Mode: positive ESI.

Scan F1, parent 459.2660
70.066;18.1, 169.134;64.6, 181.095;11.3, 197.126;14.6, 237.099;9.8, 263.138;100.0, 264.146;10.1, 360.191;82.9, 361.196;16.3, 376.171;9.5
Likely formula C24H34N4O5 ([M+H]+, ion C24H35N4O5+). A better scan would help confirm this. (p = 0.70). RT = 2.7 min.
Peak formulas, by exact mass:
  360.191 C19H26N3O4+ (loss of C5H9NO)
  237.099 C10H13N4O3+
  169.134 C9H17N2O+
  70.066 C4H8N+
Candidates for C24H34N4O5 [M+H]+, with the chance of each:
  CC(C)C(N)C(=O)N1CCCC1C(=O)N1CCCC1C(=O)NC(Cc1ccccc1)C(=O)O (in silico), p=8%
  CC(C)C(N)C(=O)N1CCCC1C(=O)NC(Cc1ccccc1)C(=O)N1CCCC1C(=O)O (in silico), p=4%
  CC(C)C(NC(=O)C1CCCN1)C(=O)N1CCCC1C(=O)NC(Cc1ccccc1)C(=O)O (in silico), p=3%
  something else, p=85%

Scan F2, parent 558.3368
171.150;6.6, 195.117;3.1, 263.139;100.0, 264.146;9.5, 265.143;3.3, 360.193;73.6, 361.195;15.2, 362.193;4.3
Tentative composition C28H44N7O5+. This ion alone may not settle the call. (p = 0.66). RT = 2.7 min.
Peak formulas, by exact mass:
  360.193 C19H26N3O4+
  264.146 C12H18N5O2+
  263.139 C14H19N2O3+
  171.150 C9H19N2O+

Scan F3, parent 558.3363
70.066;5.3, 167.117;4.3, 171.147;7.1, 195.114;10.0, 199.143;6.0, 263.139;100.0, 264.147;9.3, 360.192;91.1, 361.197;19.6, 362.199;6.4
Likely CC(C)C(N)C(=O)NC(C(=O)N1CCCC1C(=O)N1CCCC1C(=O)NC(Cc1ccccc1)C(=O)O)C(C)C or a close isomer (C29H43N5O6, [M+H]+). Class: Polypeptides. (p = 0.77). RT = 2.8 min.
Peak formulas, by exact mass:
  263.139 C14H19N2O3+
  199.143 C10H19N2O2+
  195.114 C10H15N2O2+
  167.117 C9H15N2O+
  70.066 C4H8N+
Candidates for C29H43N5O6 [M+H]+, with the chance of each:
  CC(C)C(N)C(=O)NC(C(=O)N1CCCC1C(=O)N1CCCC1C(=O)NC(Cc1ccccc1)C(=O)O)C(C)C, p=77%
  something else, p=23%

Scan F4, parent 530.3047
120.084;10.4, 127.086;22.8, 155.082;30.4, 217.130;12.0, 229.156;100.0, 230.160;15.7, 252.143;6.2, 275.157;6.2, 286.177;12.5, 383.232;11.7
Tentatively CCC(C)C(NC(=O)C1CCCN1C(=O)CNC(=O)C1CCCN1C(=O)C(N)Cc1ccccc1)C(=O)O or a related isomer (C27H39N5O6, [M+H]+). Class: Polypeptides. A better scan would help confirm this. (p = 0.52). RT = 2.8 min.
Peak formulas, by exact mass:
  275.157 C19H19N2+
  217.130 C8H17N4O3+
  155.082 C7H11N2O2+
  127.086 C6H11N2O+
Candidates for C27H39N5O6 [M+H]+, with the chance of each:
  CCC(C)C(NC(=O)C1CCCN1C(=O)CNC(=O)C1CCCN1C(=O)C(N)Cc1ccccc1)C(=O)O, p=33%
  CC(C)CC(NC(=O)C1CCCN1C(=O)CNC(=O)C1CCCN1C(=O)C(N)Cc1ccccc1)C(=O)O (in silico), p=7%
  CCC(C)C(NC(=O)C1CCCN1C(=O)C(Cc1ccccc1)NC(=O)C1CCCN1C(=O)CN)C(=O)O, p=3%
  something else, p=57%

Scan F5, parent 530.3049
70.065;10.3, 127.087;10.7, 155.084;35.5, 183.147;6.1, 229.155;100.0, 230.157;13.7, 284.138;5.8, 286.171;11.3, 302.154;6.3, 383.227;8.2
Tentatively CCC(C)C(NC(=O)C1CCCN1C(=O)CNC(=O)C1CCCN1C(=O)C(N)Cc1ccccc1)C(=O)O or a related isomer (C27H39N5O6, [M+H]+). Class: Polypeptides. (p = 0.52). RT = 2.8 min.
Peak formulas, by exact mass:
  286.171 C8H24N5O6+
  229.155 C11H21N2O3+
  155.084 C12H11+
  127.087 C6H11N2O+
  70.065 C4H8N+
Candidates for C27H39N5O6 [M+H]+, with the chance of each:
  CCC(C)C(NC(=O)C1CCCN1C(=O)CNC(=O)C1CCCN1C(=O)C(N)Cc1ccccc1)C(=O)O, p=36%
  CC(C)CC(NC(=O)C1CCCN1C(=O)CNC(=O)C1CCCN1C(=O)C(N)Cc1ccccc1)C(=O)O (in silico), p=8%
  CCC(C)C(NC(=O)C1CCCN1C(=O)C(Cc1ccccc1)NC(=O)C1CCCN1C(=O)CN)C(=O)O, p=4%
  something else, p=52%

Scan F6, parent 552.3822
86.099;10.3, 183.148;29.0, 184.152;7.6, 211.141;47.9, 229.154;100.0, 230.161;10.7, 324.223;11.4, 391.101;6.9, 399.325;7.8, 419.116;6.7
Likely formula C28H49N5O6 ([M+H]+, ion C28H50N5O6+). A better scan would help confirm this. (p = 0.75). RT = 3.0 min.
Peak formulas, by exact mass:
  324.223 C12H30N5O5+
  229.154 C11H21N2O3+
  211.141 C6H19N4O4+
Candidates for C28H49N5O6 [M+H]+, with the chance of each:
  CC(C)CC(N)C(=O)N1CCCC1C(=O)NC(CC(C)C)C(=O)N1CCCC1C(=O)NC(CC(C)C)C(=O)O, p=8%
  CCC(C)C(N)C(=O)N1CCCC1C(=O)NC(C(=O)N1CCCC1C(=O)NC(C(=O)O)C(C)CC)C(C)CC (in silico), p=3%
  something else, p=89%

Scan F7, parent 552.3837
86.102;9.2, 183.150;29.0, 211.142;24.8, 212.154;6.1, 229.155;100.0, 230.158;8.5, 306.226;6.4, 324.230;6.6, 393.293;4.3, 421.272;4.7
Likely formula C28H49N5O6 ([M+H]+, ion C28H50N5O6+). (p = 0.76). RT = 3.1 min.
Peak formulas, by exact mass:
  421.272 C23H37N2O5+
  324.230 C17H30N3O3+
  229.155 C11H21N2O3+
  183.150 C10H19N2O+
Candidates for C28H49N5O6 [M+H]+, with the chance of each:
  CC(C)CC(N)C(=O)N1CCCC1C(=O)NC(CC(C)C)C(=O)N1CCCC1C(=O)NC(CC(C)C)C(=O)O, p=15%
  CCC(C)C(N)C(=O)N1CCCC1C(=O)NC(C(=O)N1CCCC1C(=O)NC(C(=O)O)C(C)CC)C(C)CC (in silico), p=3%
  something else, p=82%

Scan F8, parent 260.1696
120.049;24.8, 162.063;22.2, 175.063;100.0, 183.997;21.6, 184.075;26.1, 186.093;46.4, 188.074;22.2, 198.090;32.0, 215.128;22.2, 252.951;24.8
Probably not a sample metabolite as such: calcium adduct ion, CaC15H26N+. A better scan would help confirm this. (p = 0.66). RT = 3.1 min

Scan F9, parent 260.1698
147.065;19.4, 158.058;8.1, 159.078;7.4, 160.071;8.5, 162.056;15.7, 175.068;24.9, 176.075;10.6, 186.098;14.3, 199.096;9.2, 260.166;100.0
Probably not a sample metabolite as such: calcium adduct ion, CaC15H26N+. A better scan would help confirm this. (p = 0.63). RT = 3.1 min

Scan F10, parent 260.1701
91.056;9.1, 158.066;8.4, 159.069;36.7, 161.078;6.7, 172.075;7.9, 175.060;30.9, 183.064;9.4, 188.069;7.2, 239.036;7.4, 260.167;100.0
Probably not a sample metabolite as such: calcium adduct ion, CaC15H26N+. A better scan would help confirm this. (p = 0.60). RT = 3.1 min

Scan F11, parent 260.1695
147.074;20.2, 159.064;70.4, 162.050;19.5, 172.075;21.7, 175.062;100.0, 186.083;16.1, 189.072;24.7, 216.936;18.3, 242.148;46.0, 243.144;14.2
Probably not a sample metabolite as such: calcium adduct ion, CaC15H26N+. A better scan would help confirm this. (p = 0.68). RT = 3.2 min

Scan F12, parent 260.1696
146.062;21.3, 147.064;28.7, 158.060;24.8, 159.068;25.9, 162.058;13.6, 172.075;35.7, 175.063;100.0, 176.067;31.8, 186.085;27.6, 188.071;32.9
Probably not a sample metabolite as such: calcium adduct ion, CaC15H26N+. A better scan would help confirm this. (p = 0.72). RT = 3.3 min

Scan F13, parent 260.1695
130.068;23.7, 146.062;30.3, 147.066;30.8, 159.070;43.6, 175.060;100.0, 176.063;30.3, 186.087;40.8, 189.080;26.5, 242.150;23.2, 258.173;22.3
Probably not a sample metabolite as such: calcium adduct ion, CaC15H26N+. (p = 0.70). RT = 3.3 min

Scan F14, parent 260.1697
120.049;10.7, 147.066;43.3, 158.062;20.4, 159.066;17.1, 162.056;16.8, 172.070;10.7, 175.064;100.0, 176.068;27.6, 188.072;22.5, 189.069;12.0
Probably not a sample metabolite as such: calcium adduct ion, CaC15H26N+. A better scan would help confirm this. (p = 0.72). RT = 3.4 min

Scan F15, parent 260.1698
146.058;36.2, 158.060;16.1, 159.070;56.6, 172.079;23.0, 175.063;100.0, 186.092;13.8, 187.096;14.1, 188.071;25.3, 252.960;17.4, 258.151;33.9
Probably not a sample metabolite as such: calcium adduct ion, CaC15H26N+. A better scan would help confirm this. (p = 0.70). RT = 3.5 min

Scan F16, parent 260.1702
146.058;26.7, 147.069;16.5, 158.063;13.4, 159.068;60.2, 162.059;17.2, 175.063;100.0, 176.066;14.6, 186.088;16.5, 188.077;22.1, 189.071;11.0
Probably not a sample metabolite as such: calcium adduct ion, CaC15H26N+. (p = 0.82). RT = 3.5 min

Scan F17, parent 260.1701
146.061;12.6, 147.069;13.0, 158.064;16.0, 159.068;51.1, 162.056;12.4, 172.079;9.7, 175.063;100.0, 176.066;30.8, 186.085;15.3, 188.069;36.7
Probably not a sample metabolite as such: calcium adduct ion, CaC15H26N+. A better scan would help confirm this. (p = 0.71). RT = 3.6 min

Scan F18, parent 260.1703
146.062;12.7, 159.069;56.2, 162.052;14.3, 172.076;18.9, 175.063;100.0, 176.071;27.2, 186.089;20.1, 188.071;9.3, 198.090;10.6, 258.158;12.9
Probably not a sample metabolite as such: calcium adduct ion, CaC15H26N+. (p = 0.82). RT = 3.7 min

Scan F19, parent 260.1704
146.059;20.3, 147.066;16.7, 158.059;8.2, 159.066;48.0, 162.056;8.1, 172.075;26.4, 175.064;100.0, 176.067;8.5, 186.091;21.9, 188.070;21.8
Probably not a sample metabolite as such: calcium adduct ion, CaC15H26N+. (p = 0.82). RT = 3.8 min

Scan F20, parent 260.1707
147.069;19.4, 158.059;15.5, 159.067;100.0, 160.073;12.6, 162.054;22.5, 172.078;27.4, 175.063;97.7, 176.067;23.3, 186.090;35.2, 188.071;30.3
Probably not a sample metabolite as such: calcium adduct ion, CaC15H26N+. (p = 0.82). RT = 3.8 min

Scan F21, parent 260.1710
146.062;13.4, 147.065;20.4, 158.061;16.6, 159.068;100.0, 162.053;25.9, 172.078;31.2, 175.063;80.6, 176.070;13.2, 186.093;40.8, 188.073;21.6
Probably not a sample metabolite as such: calcium adduct ion, CaC15H26N+. (p = 0.82). RT = 3.8 min

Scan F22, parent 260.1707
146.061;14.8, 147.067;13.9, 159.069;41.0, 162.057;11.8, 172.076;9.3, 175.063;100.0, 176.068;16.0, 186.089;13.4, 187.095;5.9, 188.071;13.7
Probably not a sample metabolite as such: calcium adduct ion, CaC15H26N+. (p = 0.68). RT = 3.9 min

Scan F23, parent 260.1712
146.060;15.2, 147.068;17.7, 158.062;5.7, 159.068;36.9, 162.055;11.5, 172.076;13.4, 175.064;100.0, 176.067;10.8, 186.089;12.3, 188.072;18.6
Probably not a sample metabolite as such: calcium adduct ion, CaC15H26N+. (p = 0.82). RT = 4.0 min

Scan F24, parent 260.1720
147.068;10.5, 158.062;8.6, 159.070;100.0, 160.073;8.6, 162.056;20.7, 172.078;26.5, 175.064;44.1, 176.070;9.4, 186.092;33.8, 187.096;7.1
Probably not a sample metabolite as such: calcium adduct ion, CaC15H26N+. (p = 0.70). RT = 4.0 min

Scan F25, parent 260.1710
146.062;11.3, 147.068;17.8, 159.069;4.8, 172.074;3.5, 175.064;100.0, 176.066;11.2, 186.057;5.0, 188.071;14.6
Probably not a sample metabolite as such: calcium adduct ion, CaC15H26N+. A better scan would help confirm this. (p = 0.77). RT = 4.1 min

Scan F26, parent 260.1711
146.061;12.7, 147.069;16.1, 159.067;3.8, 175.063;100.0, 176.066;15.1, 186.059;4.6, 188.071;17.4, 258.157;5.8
Probably not a sample metabolite as such: calcium adduct ion, CaC15H26N+. A better scan would help confirm this. (p = 0.77). RT = 4.1 min

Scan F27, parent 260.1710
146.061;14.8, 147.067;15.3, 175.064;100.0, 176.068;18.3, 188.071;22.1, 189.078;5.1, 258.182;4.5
Probably not a sample metabolite as such: calcium adduct ion, CaC15H26N+. A better scan would help confirm this. (p = 0.78). RT = 4.2 min

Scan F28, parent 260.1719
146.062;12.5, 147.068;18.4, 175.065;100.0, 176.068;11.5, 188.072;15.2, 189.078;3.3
Probably not a sample metabolite as such: calcium adduct ion, CaC15H26N+. A better scan would help confirm this. (p = 0.65). RT = 4.2 min

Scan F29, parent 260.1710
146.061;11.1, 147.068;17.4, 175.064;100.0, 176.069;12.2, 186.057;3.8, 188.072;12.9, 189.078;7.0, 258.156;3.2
Probably not a sample metabolite as such: calcium adduct ion, CaC15H26N+. A better scan would help confirm this. (p = 0.79). RT = 4.3 min

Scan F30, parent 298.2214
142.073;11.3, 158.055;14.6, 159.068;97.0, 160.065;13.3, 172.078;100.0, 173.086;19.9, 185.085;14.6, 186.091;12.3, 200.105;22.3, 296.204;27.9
Tentatively CCCCCCCCC=CCc1cc(=O)c2ccccc2[nH]1 or a related isomer (C20H27NO, [M+H]+). RT = 4.4 min

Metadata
Species: Pseudomonas aeruginosa
Instrument: microTOF LC
Genotype: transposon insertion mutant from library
Extract: ethyl acetate/methanol
Strain: PA14
Data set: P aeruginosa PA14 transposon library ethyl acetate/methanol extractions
